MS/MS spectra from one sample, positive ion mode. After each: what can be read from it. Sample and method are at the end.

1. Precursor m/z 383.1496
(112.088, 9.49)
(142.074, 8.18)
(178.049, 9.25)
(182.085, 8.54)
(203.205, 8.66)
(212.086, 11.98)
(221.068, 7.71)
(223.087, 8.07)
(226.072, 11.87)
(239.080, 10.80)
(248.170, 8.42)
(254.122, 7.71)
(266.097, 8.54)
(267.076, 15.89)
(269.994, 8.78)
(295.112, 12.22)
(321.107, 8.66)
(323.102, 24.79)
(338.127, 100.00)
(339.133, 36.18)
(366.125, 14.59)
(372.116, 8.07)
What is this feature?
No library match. No formula scored well. Neutral losses: NH3 to 366.125, CH3NO to 338.127. Eluted at 3.7 min.

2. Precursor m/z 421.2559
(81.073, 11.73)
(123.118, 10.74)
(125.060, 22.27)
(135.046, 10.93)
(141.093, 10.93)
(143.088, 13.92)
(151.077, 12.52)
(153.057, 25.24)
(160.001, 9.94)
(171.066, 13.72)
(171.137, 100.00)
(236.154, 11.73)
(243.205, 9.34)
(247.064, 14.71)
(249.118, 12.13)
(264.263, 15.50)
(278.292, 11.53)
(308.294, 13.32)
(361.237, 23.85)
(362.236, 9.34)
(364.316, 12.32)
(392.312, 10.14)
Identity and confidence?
Ion formula probably C24H37O6+. This spectrum alone may not be enough to confirm it. (p = 0.66). Eluted at 8.7 min.
Assigned peaks: 123.118 = C9H15+; 125.060 = C7H9O2+; 151.077 = C9H11O2+; 171.066 = C8H11O4+; 171.137 = C10H19O2+; 361.237 = C22H33O4+

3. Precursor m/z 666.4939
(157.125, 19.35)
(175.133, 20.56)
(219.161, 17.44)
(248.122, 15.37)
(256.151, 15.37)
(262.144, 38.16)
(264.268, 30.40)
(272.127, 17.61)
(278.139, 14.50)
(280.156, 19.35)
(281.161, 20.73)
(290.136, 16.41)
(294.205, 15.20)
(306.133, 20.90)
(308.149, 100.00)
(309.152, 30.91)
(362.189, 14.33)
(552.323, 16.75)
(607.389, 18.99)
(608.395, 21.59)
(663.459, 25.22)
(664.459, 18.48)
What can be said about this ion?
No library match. Candidate ion formulas, none certain: C38H68NO8+, score 0.40. Eluted at 10.3 min.

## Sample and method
MS platform: maXis
Sample: run type: blank
Project: CF Strains ASM Media
Keywords: Cystic Fibrosis, isolates, pathogen
